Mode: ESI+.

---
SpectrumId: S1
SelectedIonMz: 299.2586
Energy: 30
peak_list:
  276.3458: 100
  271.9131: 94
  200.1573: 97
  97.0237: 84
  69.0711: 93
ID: Best ion formula, uncertain: C18H35O3+. The spectrum may be mixed. Eluted at 83 s.

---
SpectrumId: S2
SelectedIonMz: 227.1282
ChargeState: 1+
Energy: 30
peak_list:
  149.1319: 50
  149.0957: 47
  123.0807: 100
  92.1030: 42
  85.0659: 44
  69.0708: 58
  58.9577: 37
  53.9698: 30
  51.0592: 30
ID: Best ion formula, uncertain: C12H19O4+. A better scan would help confirm this. The spectrum may be mixed. Eluted at 84 s.

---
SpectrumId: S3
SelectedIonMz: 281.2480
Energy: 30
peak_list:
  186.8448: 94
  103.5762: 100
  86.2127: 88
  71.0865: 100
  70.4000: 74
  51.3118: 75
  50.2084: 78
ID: Composition C18H33O2+; not identified further. Possibly formed in the source. Some main peaks are unassigned, so the spectrum may be mixed. The spectrum may be mixed. Eluted at 84 s.

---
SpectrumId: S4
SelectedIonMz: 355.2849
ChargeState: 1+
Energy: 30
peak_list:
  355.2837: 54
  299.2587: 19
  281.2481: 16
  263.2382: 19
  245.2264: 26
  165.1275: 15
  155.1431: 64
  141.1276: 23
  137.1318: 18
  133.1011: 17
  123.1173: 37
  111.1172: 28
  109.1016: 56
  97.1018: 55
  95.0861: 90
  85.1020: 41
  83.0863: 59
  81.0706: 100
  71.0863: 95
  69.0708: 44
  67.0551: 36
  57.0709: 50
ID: Candidate ion formulas, none certain: C21H39O4+ (83% of fragment height). The first would be C21H38O4 as [M+H]+. If C21H39O4+: peaks explained: 299.2587 C18H35O3+, 281.2481 C18H33O2+, 263.2382 C18H31O+, 165.1275 C11H17O+, 155.1431 C10H19O+, 141.1276 C9H17O+, 133.1011 C10H13+, 123.1173 C9H15+, 111.1172 C8H15+, 109.1016 C8H13+, 97.1018 C7H13+, 95.0861 C7H11+, 85.1020 C6H13+, 83.0863 C6H11+, 81.0706 C6H9+, 71.0863 C5H11+, 69.0708 C5H9+, 67.0551 C5H7+, 57.0709 C4H9+. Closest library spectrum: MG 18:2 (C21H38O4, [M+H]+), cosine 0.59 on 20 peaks; too weak to name it. Eluted at 85 s.

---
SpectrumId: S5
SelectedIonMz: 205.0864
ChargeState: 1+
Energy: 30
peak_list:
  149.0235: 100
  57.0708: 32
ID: Best ion formula, uncertain: C12H13O3+. Estimated probability 0.76. Eluted at 85 s.
Candidates for C12H14O4 [M+H-H2O]+, with the chance of each: Diethyl phthalate, CCOC(=O)c1ccccc1C(=O)OCC: 0.30 | Monobutyl phthalate, CCCCOC(=O)c1ccccc1C(=O)O: 0.05 | none of these: 0.65
Assigned peaks: 57.0708 = C4H9+ loss of C8H4O3 | 149.0235 = C8H5O3+ loss of C4H8

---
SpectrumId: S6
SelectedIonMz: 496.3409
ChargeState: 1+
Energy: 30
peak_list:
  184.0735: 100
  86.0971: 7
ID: Composition C24H51NO7P+; not identified further. Class: Glycerophospholipids. Estimated probability 0.95. Eluted at 85 s.
Assigned peaks: 86.0971 = C5H12N+ | 184.0735 = C5H15NO4P+

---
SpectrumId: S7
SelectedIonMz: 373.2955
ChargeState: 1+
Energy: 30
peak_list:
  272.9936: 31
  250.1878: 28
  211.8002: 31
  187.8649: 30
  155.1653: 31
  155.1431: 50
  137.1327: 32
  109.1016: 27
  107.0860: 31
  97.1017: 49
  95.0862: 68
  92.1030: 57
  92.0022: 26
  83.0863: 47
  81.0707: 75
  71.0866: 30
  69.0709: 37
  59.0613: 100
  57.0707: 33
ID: Composition C21H41O5+; not identified further. Estimated probability 0.94. Eluted at 86 s.
Assigned peaks: 57.0707 = C4H9+ | 69.0709 = C5H9+ | 71.0866 = C5H11+ | 81.0707 = C6H9+ | 83.0863 = C6H11+ | 95.0862 = C7H11+ | 97.1017 = C7H13+ | 107.0860 = C8H11+ | 109.1016 = C8H13+ | 137.1327 = C10H17+ | 155.1431 = C10H19O+

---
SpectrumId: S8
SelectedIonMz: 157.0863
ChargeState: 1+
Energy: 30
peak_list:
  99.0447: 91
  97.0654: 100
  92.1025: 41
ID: Best ion formula, uncertain: C8H13O3+. Estimated probability 0.54. The spectrum may be mixed. Eluted at 86 s.
Assigned peaks: 97.0654 = C6H9O+ loss of C2H4O2 | 99.0447 = C5H7O2+ loss of C3H6O

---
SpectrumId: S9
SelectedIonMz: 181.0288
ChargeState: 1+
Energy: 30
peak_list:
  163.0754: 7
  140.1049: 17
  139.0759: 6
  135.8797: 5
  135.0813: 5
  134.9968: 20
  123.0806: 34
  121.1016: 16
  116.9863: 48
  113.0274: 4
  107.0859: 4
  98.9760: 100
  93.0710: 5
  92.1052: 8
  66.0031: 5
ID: Reads as calcium adduct ion (CaC6H9N2O2+). Estimated probability 0.53. The spectrum may be mixed. Eluted at 87 s.

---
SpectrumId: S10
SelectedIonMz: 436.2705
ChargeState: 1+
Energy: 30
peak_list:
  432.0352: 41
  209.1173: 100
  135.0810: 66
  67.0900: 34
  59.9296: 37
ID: Composition C24H38NO6+; not identified further. A better scan would help confirm this. Eluted at 88 s.

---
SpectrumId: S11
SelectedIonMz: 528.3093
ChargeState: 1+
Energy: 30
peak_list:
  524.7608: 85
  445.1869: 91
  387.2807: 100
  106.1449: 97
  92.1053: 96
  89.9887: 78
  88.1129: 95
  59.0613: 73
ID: Best ion formula, uncertain: C27H47NO7P+. A better scan would help confirm this. Some main peaks are unassigned, so the spectrum may be mixed. Eluted at 89 s.

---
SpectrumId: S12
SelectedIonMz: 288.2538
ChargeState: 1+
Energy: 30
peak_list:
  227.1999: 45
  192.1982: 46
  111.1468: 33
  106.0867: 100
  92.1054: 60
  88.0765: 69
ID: Composition C16H34NO3+; not identified further. A better scan would help confirm this. Eluted at 89 s.

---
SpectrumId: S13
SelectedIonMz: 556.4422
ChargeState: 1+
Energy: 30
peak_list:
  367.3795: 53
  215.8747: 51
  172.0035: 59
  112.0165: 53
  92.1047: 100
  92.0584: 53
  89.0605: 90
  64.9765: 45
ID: Best ion formula, uncertain: C28H62NO9+. Eluted at 89 s.

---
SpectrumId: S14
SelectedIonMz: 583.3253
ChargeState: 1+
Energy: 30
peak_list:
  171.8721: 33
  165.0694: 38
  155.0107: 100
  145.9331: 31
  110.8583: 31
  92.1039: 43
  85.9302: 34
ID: Best ion formula, uncertain: C27H52O11P+. A better scan would help confirm this. Some main peaks are unassigned, so the spectrum may be mixed. Eluted at 90 s.

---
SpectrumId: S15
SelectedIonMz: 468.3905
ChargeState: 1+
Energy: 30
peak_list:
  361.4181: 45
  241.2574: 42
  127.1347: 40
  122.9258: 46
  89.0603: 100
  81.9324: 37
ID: Composition C24H54NO7+; not identified further. A better scan would help confirm this. Some main peaks are unassigned, so the spectrum may be mixed. Eluted at 92 s.

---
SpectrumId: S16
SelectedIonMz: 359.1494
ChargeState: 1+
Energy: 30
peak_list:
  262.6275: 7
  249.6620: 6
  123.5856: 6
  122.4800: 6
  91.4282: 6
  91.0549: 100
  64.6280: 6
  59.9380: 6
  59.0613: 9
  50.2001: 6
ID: Best ion formula, uncertain: C20H23O6+. Estimated probability 0.75. Eluted at 92 s.
Assigned peaks: 91.0549 = C7H7+

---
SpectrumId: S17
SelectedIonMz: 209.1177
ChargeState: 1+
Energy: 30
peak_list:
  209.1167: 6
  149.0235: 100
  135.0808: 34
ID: Composition C12H17O3+; not identified further. Some main peaks are unassigned, so the spectrum may be mixed. The spectrum may be mixed. Eluted at 93 s.

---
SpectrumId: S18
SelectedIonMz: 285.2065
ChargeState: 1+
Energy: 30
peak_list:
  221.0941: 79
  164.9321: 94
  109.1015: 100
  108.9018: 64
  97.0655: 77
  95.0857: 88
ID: Best ion formula, uncertain: C16H29O4+. Estimated probability 0.74. The spectrum may be mixed. Eluted at 93 s.
Candidates for C16H28O4 [M+H]+, with the chance of each: CCCCCC1(CC)C=C(CC)C(CC(=O)OC)OO1: 0.12 | [4-(butanoyloxymethyl)cyclohexyl]methyl butanoate, CCCC(=O)OCC1CCC(COC(=O)CCC)CC1: 0.04 | none of these: 0.84
Assigned peaks: 95.0857 = C7H11+ loss of C9H18O4 | 97.0655 = C6H9O+ loss of C10H20O3 | 109.1015 = C8H13+ loss of C8H16O4

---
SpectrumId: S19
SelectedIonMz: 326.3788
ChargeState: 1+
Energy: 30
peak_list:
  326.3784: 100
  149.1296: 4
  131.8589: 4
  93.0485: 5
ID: Best ion formula, uncertain: C22H48N+. Eluted at 94 s.

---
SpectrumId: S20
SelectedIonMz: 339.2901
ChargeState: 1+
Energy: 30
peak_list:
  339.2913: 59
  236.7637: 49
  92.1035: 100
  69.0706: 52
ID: Composition C21H39O3+; not identified further. A better scan would help confirm this. Some main peaks are unassigned, so the spectrum may be mixed. Eluted at 94 s.

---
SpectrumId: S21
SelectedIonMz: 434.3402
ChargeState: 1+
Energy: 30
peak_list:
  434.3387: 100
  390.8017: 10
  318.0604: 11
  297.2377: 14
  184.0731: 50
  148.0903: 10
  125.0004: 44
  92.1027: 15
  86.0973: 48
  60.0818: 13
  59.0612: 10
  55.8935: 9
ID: Fragments with one fitting formula: 86.0973 C5H12N+, 60.0818 C3H10N+, 59.0612 C2H7N2+. Eluted at 94 s.

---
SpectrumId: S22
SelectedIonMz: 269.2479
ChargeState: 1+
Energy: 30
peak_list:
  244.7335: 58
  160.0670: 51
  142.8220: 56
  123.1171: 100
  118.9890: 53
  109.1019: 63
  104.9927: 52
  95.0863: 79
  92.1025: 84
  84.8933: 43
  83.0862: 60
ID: Best ion formula, uncertain: C17H33O2+. Some main peaks are unassigned, so the spectrum may be mixed. The spectrum may be mixed. Eluted at 96 s.

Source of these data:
Species: Homo sapiens
Mass spectrometer: Thermo Q Exactive Orbitrap
Sample: extract: methanol; method: positive ion mode, C18 reversed phase; strain: A375; material: melanoma cells; chromatography: Reversed phase; Phenomenex Kinetex C18 (30 x 2.1mm,1.7 um)
Dataset: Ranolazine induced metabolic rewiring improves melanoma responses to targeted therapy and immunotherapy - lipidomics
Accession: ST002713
